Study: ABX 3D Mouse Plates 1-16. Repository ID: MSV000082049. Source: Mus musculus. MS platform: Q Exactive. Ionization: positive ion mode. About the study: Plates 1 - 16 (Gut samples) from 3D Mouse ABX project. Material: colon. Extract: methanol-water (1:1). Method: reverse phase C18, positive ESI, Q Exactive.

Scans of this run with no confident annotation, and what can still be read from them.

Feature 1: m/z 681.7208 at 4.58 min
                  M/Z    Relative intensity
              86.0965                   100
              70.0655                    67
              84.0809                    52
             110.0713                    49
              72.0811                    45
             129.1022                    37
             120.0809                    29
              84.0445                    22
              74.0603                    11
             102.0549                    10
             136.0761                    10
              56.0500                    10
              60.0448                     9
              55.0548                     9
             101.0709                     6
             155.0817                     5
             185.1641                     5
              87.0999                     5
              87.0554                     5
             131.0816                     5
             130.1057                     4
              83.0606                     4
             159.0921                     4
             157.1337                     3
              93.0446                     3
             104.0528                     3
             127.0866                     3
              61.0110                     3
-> Small ions: 155.0817 C7H11N2O2+, 136.0761 C8H10NO+, 129.1022 C6H13N2O+, 120.0809 C8H10N+, 110.0713 C5H8N3+, 102.0549 C4H8NO2+, 101.0709 C4H9N2O+, 86.0965 C5H12N+, 84.0809 C5H10N+, 84.0445 C4H6NO+, 74.0603 C3H8NO+, 72.0811 C4H10N+, 70.0655 C4H8N+, 60.0448 C2H6NO+, 56.0500 C3H6N+, 55.0548 C4H7+. Commonly read as 120.0809 (phenylalanine immonium), 110.0713 (histidine immonium), 86.0965 (leucine or isoleucine immonium), though other structures fit. No formula scored well. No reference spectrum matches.

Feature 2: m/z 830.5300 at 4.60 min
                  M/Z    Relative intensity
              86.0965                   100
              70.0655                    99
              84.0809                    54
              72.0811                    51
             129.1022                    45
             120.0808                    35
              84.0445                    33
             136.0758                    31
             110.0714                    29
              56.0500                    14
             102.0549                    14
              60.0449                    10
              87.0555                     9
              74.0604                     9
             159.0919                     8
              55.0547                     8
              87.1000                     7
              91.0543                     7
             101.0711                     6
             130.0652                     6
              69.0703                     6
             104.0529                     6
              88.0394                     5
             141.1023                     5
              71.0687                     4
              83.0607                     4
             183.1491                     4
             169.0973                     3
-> Small ions: 159.0919 C10H11N2+, 136.0758 C8H10NO+, 130.0652 C9H8N+, 129.1022 C6H13N2O+, 120.0808 C8H10N+, 110.0714 C5H8N3+, 102.0549 C4H8NO2+, 101.0711 C4H9N2O+, 91.0543 C7H7+, 88.0394 C3H6NO2+, 87.0555 C3H7N2O+, 86.0965 C5H12N+, 84.0809 C5H10N+, 84.0445 C4H6NO+, 74.0604 C3H8NO+, 72.0811 C4H10N+, 70.0655 C4H8N+, 69.0703 C5H9+, 60.0449 C2H6NO+, 56.0500 C3H6N+, 55.0547 C4H7+. Commonly read as 136.0758 (tyrosine immonium), 120.0808 (phenylalanine immonium), 110.0714 (histidine immonium), though other structures fit. No formula scored well. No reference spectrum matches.

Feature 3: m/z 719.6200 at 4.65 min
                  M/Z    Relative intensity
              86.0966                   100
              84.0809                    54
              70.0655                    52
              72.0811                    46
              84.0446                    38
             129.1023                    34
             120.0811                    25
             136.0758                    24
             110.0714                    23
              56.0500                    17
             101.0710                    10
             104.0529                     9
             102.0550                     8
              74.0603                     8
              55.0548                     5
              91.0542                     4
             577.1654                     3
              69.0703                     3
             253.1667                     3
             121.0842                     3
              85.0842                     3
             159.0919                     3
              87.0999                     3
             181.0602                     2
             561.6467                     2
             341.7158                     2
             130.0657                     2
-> Small ions: 136.0758 C8H10NO+, 129.1023 C6H13N2O+, 120.0811 C8H10N+, 110.0714 C5H8N3+, 102.0550 C4H8NO2+, 101.0710 C4H9N2O+, 86.0966 C5H12N+, 84.0809 C5H10N+, 84.0446 C4H6NO+, 74.0603 C3H8NO+, 72.0811 C4H10N+, 70.0655 C4H8N+, 56.0500 C3H6N+. Commonly read as 136.0758 (tyrosine immonium), 120.0811 (phenylalanine immonium), 110.0714 (histidine immonium), though other structures fit. No formula scored well. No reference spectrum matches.

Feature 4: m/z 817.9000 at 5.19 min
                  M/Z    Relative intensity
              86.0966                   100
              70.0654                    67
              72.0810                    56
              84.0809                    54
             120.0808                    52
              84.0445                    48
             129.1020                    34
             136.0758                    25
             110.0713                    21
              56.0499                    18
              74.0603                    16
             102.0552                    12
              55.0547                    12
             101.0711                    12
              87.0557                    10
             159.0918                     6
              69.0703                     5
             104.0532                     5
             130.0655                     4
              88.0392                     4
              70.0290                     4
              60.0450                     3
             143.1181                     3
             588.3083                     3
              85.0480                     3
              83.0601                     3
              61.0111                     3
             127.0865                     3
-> Small ions: 159.0918 C10H11N2+, 136.0758 C8H10NO+, 129.1020 C6H13N2O+, 120.0808 C8H10N+, 110.0713 C5H8N3+, 102.0552 C4H8NO2+, 101.0711 C4H9N2O+, 87.0557 C3H7N2O+, 86.0966 C5H12N+, 84.0809 C5H10N+, 84.0445 C4H6NO+, 74.0603 C3H8NO+, 72.0810 C4H10N+, 70.0654 C4H8N+, 56.0499 C3H6N+, 55.0547 C4H7+. Commonly read as 136.0758 (tyrosine immonium), 120.0808 (phenylalanine immonium), 110.0713 (histidine immonium), though other structures fit. No formula scored well. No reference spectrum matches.

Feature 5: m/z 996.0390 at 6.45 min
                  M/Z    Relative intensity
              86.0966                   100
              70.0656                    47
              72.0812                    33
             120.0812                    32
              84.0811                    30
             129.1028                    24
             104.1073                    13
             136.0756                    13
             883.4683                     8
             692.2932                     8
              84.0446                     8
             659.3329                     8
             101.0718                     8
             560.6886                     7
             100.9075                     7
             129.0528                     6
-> Small ions: 136.0756 C8H10NO+, 129.1028 C6H13N2O+, 120.0812 C8H10N+, 104.1073 C5H14NO+, 86.0966 C5H12N+, 84.0811 C5H10N+, 84.0446 C4H6NO+, 72.0812 C4H10N+, 70.0656 C4H8N+. Commonly read as 120.0812 (phenylalanine immonium), 86.0966 (leucine or isoleucine immonium), 84.0811 (lysine or pipecolate immonium), though other structures fit. No formula scored well. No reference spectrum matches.

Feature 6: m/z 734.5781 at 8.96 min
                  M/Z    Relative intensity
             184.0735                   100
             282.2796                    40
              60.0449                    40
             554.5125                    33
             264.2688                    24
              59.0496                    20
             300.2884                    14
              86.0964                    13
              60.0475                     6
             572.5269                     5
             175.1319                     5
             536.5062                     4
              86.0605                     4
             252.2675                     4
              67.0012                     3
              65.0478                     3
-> Small ions: 86.0964 C5H12N+, 60.0449 C2H6NO+, 59.0496 C3H7O+. No formula scored well. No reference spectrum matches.
